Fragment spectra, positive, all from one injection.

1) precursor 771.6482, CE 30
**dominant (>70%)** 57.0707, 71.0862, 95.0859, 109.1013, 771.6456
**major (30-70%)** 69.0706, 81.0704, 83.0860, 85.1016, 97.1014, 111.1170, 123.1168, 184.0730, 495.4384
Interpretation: Fragments with one fitting formula: 111.1170 C8H15+, 109.1013 C8H13+, 97.1014 C7H13+, 95.0859 C7H11+, 85.1016 C6H13+, 83.0860 C6H11+, 81.0704 C6H9+, 71.0862 C5H11+, 69.0706 C5H9+. Retention 20.3 min.

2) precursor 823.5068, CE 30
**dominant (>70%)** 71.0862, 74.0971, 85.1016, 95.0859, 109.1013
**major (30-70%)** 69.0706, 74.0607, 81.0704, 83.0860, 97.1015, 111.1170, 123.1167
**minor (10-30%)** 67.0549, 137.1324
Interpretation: Fragments with one fitting formula: 137.1324 C10H17+, 111.1170 C8H15+, 109.1013 C8H13+, 97.1015 C7H13+, 95.0859 C7H11+, 85.1016 C6H13+, 83.0860 C6H11+, 81.0704 C6H9+, 74.0971 C4H12N+, 74.0607 C3H8NO+, 71.0862 C5H11+, 69.0706 C5H9+, 67.0549 C5H7+. Retention 20.3 min.

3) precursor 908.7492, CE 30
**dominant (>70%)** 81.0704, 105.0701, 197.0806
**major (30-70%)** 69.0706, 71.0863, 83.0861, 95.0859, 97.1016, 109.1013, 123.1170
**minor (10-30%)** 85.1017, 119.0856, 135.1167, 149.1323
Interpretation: Fragments with one fitting formula: 149.1323 C11H17+, 135.1167 C10H15+, 119.0856 C9H11+, 109.1013 C8H13+, 105.0701 C8H9+, 97.1016 C7H13+, 95.0859 C7H11+, 85.1017 C6H13+, 83.0861 C6H11+, 81.0704 C6H9+, 71.0863 C5H11+, 69.0706 C5H9+. Retention 20.3 min.

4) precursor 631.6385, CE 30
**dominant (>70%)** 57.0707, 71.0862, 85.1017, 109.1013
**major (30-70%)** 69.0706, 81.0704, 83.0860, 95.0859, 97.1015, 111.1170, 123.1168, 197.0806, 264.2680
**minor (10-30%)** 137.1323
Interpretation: Fragments with one fitting formula: 137.1323 C10H17+, 111.1170 C8H15+, 109.1013 C8H13+, 97.1015 C7H13+, 95.0859 C7H11+, 85.1017 C6H13+, 83.0860 C6H11+, 81.0704 C6H9+, 71.0862 C5H11+, 69.0706 C5H9+. Retention 20.3 min.

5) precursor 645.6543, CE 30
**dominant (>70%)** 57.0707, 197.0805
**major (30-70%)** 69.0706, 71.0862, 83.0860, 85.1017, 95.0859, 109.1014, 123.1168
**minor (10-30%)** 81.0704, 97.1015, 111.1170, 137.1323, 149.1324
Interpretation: Fragments with one fitting formula: 149.1324 C11H17+, 137.1323 C10H17+, 111.1170 C8H15+, 109.1014 C8H13+, 97.1015 C7H13+, 95.0859 C7H11+, 85.1017 C6H13+, 83.0860 C6H11+, 81.0704 C6H9+, 71.0862 C5H11+, 69.0706 C5H9+. Retention 20.3 min.

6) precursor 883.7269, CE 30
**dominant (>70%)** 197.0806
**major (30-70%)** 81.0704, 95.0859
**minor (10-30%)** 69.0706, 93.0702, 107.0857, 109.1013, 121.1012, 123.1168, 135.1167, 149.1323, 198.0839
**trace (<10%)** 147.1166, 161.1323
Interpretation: Fragments with one fitting formula: 161.1323 C12H17+, 149.1323 C11H17+, 147.1166 C11H15+, 135.1167 C10H15+, 121.1012 C9H13+, 109.1013 C8H13+, 107.0857 C8H11+, 95.0859 C7H11+, 93.0702 C7H9+, 81.0704 C6H9+, 69.0706 C5H9+. Retention 20.3 min.

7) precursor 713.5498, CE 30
**dominant (>70%)** 197.0805 [C10H13O4+]
**minor (10-30%)** 57.0707 [C4H9+], 71.0862 [C5H11+], 81.0704 [C6H9+], 95.0859 [C7H11+], 109.1014 [C8H13+], 123.1169, 198.0840
**trace (<10%)** 69.0706 [C5H9+], 83.0860 [C6H11+], 85.1016 [C6H13+], 121.1012 [C9H13+], 135.1167 [C10H15+], 149.1324 [C11H17+]
Interpretation: Ion formula probably C48H73O4+. (p = 0.55). Retention 20.3 min.

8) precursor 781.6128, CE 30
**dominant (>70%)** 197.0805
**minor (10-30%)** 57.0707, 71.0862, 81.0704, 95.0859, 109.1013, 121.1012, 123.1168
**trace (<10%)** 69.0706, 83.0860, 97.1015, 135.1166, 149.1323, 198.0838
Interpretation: Fragments with one fitting formula: 149.1323 C11H17+, 135.1166 C10H15+, 121.1012 C9H13+, 109.1013 C8H13+, 97.1015 C7H13+, 95.0859 C7H11+, 83.0860 C6H11+, 81.0704 C6H9+, 71.0862 C5H11+, 69.0706 C5H9+. The spectrum may be mixed. Retention 20.3 min.

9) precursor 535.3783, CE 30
**dominant (>70%)** 197.0805 [C10H13O4+]
**minor (10-30%)** 57.0707 [C4H9+], 69.0706 [C5H9+], 71.0862 [C5H11+], 81.0704 [C6H9+], 83.0860 [C6H11+], 85.1017 [C6H13+], 95.0859 [C7H11+], 97.1015 [C7H13+], 109.1013 [C8H13+], 121.1012 [C9H13+], 123.1168, 149.1323 [C11H17+]
**trace (<10%)** 111.1169 [C8H15+]
Interpretation: Ion formula probably C35H51O4+. (p = 0.69). Retention 20.3 min.

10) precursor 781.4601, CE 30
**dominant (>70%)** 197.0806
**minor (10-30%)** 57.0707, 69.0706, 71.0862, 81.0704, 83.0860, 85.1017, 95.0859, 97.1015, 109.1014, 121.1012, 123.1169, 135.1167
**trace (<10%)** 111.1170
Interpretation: Fragments with one fitting formula: 135.1167 C10H15+, 121.1012 C9H13+, 111.1170 C8H15+, 109.1014 C8H13+, 97.1015 C7H13+, 95.0859 C7H11+, 85.1017 C6H13+, 83.0860 C6H11+, 81.0704 C6H9+, 71.0862 C5H11+, 69.0706 C5H9+. The spectrum may be mixed. Retention 20.3 min.

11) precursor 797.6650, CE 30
**dominant (>70%)** 57.0707 [C4H9+], 71.0862 [C5H11+], 81.0704 [C6H9+], 83.0860 [C6H11+], 95.0859 [C7H11+], 797.6614 [C49H90NaO6+ (precursor)]
**major (30-70%)** 69.0706 [C5H9+], 85.1017 [C6H13+], 97.1015 [C7H13+], 109.1014 [C8H13+], 111.1170 [C8H15+], 121.1012 [C9H13+], 123.1169, 521.4559
Interpretation: Ion C49H90NaO6+, likely [M+Na]+ of C49H90O6; structure open. Likely class: Glycerolipids. (p = 0.89). Retention 20.3 min.

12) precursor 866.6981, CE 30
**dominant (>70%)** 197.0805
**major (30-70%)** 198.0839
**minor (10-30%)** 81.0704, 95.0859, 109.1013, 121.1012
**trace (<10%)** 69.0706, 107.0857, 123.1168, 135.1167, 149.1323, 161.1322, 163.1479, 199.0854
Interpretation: Fragments with one fitting formula: 163.1479 C12H19+, 149.1323 C11H17+, 135.1167 C10H15+, 121.1012 C9H13+, 109.1013 C8H13+, 107.0857 C8H11+, 95.0859 C7H11+, 81.0704 C6H9+, 69.0706 C5H9+. Retention 20.4 min.

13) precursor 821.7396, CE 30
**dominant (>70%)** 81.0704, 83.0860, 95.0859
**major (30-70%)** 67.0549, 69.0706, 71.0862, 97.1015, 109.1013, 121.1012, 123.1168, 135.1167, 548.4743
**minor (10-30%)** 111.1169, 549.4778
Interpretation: Fragments with one fitting formula: 135.1167 C10H15+, 121.1012 C9H13+, 111.1169 C8H15+, 109.1013 C8H13+, 97.1015 C7H13+, 95.0859 C7H11+, 83.0860 C6H11+, 81.0704 C6H9+, 71.0862 C5H11+, 69.0706 C5H9+, 67.0549 C5H7+. Retention 20.4 min.

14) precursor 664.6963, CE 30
**dominant (>70%)** 57.0707 [C4H9+], 71.0862 [C5H11+], 85.1017 [C6H13+]
**major (30-70%)** 69.0706 [C5H9+], 83.0860 [C6H11+], 95.0859 [C7H11+], 97.1015 [C7H13+], 109.1014 [C8H13+], 123.1168, 495.2651
**minor (10-30%)** 81.0704 [C6H9+], 111.1170 [C8H15+], 121.1012 [C9H13+], 149.1323 [C11H17+]
Interpretation: Ion formula probably C44H90NO2+. (p = 0.58). Retention 20.4 min.
Structure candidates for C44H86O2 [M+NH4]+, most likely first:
19-methylhenicosyl docos-13-enoate, CCCCCCCCC=CCCCCCCCCCCCC(=O)OCCCCCCCCCCCCCCCCCCC(C)CC 0.07
27-methylnonacosyl (Z)-tetradec-9-enoate, CCCCC=CCCCCCCCC(=O)OCCCCCCCCCCCCCCCCCCCCCCCCCCC(C)CC 0.06
docosyl (Z)-docos-13-enoate, CCCCCCCCC=CCCCCCCCCCCCC(=O)OCCCCCCCCCCCCCCCCCCCCCC 0.05
[(Z)-docos-13-enyl] docosanoate, CCCCCCCCC=CCCCCCCCCCCCCOC(=O)CCCCCCCCCCCCCCCCCCCCC 0.04
17-methylnonadecyl tetracos-15-enoate, CCCCCCCCC=CCCCCCCCCCCCCCC(=O)OCCCCCCCCCCCCCCCCC(C)CC 0.04
other 0.74

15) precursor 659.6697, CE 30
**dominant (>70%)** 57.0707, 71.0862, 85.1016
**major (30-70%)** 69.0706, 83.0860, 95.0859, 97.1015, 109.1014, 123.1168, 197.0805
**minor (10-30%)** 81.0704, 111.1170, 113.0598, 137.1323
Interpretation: Fragments with one fitting formula: 137.1323 C10H17+, 113.0598 C6H9O2+, 111.1170 C8H15+, 109.1014 C8H13+, 97.1015 C7H13+, 95.0859 C7H11+, 85.1016 C6H13+, 83.0860 C6H11+, 81.0704 C6H9+, 71.0862 C5H11+, 69.0706 C5H9+. Retention 20.4 min.

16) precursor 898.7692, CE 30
**dominant (>70%)** 71.0862 [C5H11+], 81.0704 [C6H9+], 95.0859 [C7H11+], 109.1014 [C8H13+]
**major (30-70%)** 67.0550 [C5H7+], 69.0706 [C5H9+], 83.0860 [C6H11+], 85.1017 [C6H13+], 97.1015 [C7H13+], 123.1168, 551.5024 [C35H67O4+]
**minor (10-30%)** 173.1169 [C9H17O3+], 239.2364, 467.3716
Interpretation: Ion C53H104NO9+, likely [M+NH4]+ of C53H100O9; structure open. (p = 0.82). Retention 20.4 min.

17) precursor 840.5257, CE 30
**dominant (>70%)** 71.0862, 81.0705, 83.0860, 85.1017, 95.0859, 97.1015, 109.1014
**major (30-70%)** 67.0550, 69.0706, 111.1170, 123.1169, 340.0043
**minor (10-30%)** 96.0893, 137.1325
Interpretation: Fragments with one fitting formula: 137.1325 C10H17+, 111.1170 C8H15+, 109.1014 C8H13+, 97.1015 C7H13+, 95.0859 C7H11+, 85.1017 C6H13+, 83.0860 C6H11+, 81.0705 C6H9+, 71.0862 C5H11+, 69.0706 C5H9+, 67.0550 C5H7+. Retention 20.4 min.

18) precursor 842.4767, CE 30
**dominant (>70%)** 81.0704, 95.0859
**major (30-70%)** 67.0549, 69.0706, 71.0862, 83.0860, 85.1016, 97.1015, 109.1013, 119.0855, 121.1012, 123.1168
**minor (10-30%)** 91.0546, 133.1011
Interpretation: Fragments with one fitting formula: 133.1011 C10H13+, 121.1012 C9H13+, 119.0855 C9H11+, 109.1013 C8H13+, 97.1015 C7H13+, 95.0859 C7H11+, 91.0546 C7H7+, 85.1016 C6H13+, 83.0860 C6H11+, 81.0704 C6H9+, 71.0862 C5H11+, 69.0706 C5H9+, 67.0549 C5H7+. Often a marker: 91.0546 (benzyl or tropylium); isomers are possible. The spectrum may be mixed. Retention 20.4 min.

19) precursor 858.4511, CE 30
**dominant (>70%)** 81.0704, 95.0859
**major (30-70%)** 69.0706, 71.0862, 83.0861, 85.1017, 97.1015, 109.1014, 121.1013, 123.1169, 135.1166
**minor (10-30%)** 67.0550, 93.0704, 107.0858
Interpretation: Fragments with one fitting formula: 135.1166 C10H15+, 121.1013 C9H13+, 109.1014 C8H13+, 107.0858 C8H11+, 97.1015 C7H13+, 95.0859 C7H11+, 93.0704 C7H9+, 85.1017 C6H13+, 83.0861 C6H11+, 81.0704 C6H9+, 71.0862 C5H11+, 69.0706 C5H9+. Retention 20.4 min.

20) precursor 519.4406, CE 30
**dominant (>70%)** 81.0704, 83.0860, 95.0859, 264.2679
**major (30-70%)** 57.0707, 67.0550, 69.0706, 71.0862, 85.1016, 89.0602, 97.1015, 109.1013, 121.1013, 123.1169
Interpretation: Fragments with one fitting formula: 121.1013 C9H13+, 109.1013 C8H13+, 97.1015 C7H13+, 95.0859 C7H11+, 89.0602 C4H9O2+, 85.1016 C6H13+, 83.0860 C6H11+, 81.0704 C6H9+, 71.0862 C5H11+, 69.0706 C5H9+, 67.0550 C5H7+. Often a marker: 89.0602 (polyethylene glycol unit); isomers are possible. Retention 20.4 min.

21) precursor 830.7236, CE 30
**dominant (>70%)** 91.0577, 239.0945 [C15H13NO2+•], 299.0611, 355.0692
**major (30-70%)** 71.0862 [C5H11+], 81.0704 [C6H9+], 85.1017 [C6H13+], 95.0859 [C7H11+], 109.1014 [C8H13+], 167.0551 [C5H11O6+], 225.0424, 285.0090, 359.0277
**minor (10-30%)** 69.0706 [C5H9+]
Interpretation: Ion formula probably C52H96NO6+. This spectrum alone may not be enough to confirm it. (p = 0.70). Retention 20.4 min.

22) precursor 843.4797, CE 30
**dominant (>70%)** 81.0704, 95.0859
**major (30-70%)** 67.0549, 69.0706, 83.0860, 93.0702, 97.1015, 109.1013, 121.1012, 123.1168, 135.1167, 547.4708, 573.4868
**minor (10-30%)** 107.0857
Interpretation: Fragments with one fitting formula: 135.1167 C10H15+, 121.1012 C9H13+, 109.1013 C8H13+, 107.0857 C8H11+, 97.1015 C7H13+, 95.0859 C7H11+, 93.0702 C7H9+, 83.0860 C6H11+, 81.0704 C6H9+, 69.0706 C5H9+, 67.0549 C5H7+. The spectrum may be mixed. Retention 20.4 min.

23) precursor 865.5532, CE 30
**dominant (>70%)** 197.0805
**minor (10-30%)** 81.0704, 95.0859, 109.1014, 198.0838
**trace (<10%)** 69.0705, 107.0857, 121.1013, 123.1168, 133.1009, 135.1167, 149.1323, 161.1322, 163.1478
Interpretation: Fragments with one fitting formula: 163.1478 C12H19+, 149.1323 C11H17+, 135.1167 C10H15+, 121.1013 C9H13+, 109.1014 C8H13+, 95.0859 C7H11+, 81.0704 C6H9+. The spectrum may be mixed. Retention 20.4 min.

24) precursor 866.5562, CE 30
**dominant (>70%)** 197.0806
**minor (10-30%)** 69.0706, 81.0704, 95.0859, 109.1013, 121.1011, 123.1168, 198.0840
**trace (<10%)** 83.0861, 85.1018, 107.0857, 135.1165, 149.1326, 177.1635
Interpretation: Fragments with one fitting formula: 149.1326 C11H17+, 135.1165 C10H15+, 121.1011 C9H13+, 109.1013 C8H13+, 107.0857 C8H11+, 95.0859 C7H11+, 85.1018 C6H13+, 83.0861 C6H11+, 81.0704 C6H9+, 69.0706 C5H9+. Retention 20.4 min.

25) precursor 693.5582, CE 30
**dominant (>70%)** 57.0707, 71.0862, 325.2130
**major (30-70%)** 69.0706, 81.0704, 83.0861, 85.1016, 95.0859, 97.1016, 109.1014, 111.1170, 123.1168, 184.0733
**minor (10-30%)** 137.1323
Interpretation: Fragments with one fitting formula: 137.1323 C10H17+, 111.1170 C8H15+, 109.1014 C8H13+, 97.1016 C7H13+, 95.0859 C7H11+, 85.1016 C6H13+, 83.0861 C6H11+, 81.0704 C6H9+, 71.0862 C5H11+, 69.0706 C5H9+. Retention 20.4 min.

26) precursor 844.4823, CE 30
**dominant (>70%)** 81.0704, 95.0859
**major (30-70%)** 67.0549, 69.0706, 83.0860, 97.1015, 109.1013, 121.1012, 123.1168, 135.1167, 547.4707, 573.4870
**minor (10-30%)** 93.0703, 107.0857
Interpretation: Fragments with one fitting formula: 135.1167 C10H15+, 121.1012 C9H13+, 109.1013 C8H13+, 107.0857 C8H11+, 97.1015 C7H13+, 95.0859 C7H11+, 93.0703 C7H9+, 83.0860 C6H11+, 81.0704 C6H9+, 69.0706 C5H9+, 67.0549 C5H7+. The spectrum may be mixed. Retention 20.4 min.

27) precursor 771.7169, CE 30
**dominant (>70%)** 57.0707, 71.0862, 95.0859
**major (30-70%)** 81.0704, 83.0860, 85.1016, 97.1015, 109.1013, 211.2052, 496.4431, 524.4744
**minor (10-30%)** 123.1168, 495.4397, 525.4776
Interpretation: Fragments with one fitting formula: 109.1013 C8H13+, 97.1015 C7H13+, 95.0859 C7H11+, 85.1016 C6H13+, 83.0860 C6H11+, 81.0704 C6H9+, 71.0862 C5H11+. Retention 20.5 min.

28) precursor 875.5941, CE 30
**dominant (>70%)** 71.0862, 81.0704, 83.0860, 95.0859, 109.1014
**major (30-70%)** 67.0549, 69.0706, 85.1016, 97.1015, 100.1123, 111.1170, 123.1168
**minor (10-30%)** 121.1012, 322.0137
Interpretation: Fragments with one fitting formula: 121.1012 C9H13+, 111.1170 C8H15+, 109.1014 C8H13+, 100.1123 C6H14N+, 97.1015 C7H13+, 95.0859 C7H11+, 85.1016 C6H13+, 83.0860 C6H11+, 81.0704 C6H9+, 71.0862 C5H11+, 69.0706 C5H9+, 67.0549 C5H7+. Retention 20.5 min.

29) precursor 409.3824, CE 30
**dominant (>70%)** 81.0704 [C6H9+], 95.0859 [C7H11+], 109.1013 [C8H13+], 409.3818 [C30H49+ (precursor)]
**major (30-70%)** 57.0707 [C4H9+], 69.0706 [C5H9+], 83.0860 [C6H11+], 121.1012 [C9H13+], 123.1168, 135.1167 [C10H15+], 137.1323 [C10H17+], 149.1323 [C11H17+], 203.1792 [C15H23+]
**minor (10-30%)** 163.1478 [C12H19+]
Interpretation: Ion formula probably C30H49+. This spectrum alone may not be enough to confirm it. (p = 0.65). Retention 20.5 min.

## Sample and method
Sample origin: Cricetulus griseus
Instrument: Thermo Q Exactive Orbitrap
Sample metadata: extract: acidified chloroform/methanol (1:2); material: Golgi membrane from CHO cells; Golgi membrane sample; chromatography: Reversed phase; ACQUITY BEH C8 column (2.1 × 100 mm, 1.7 µm)
Title: Analysis of short chain phosphatidylcholine (PC) on the Golgi membrane
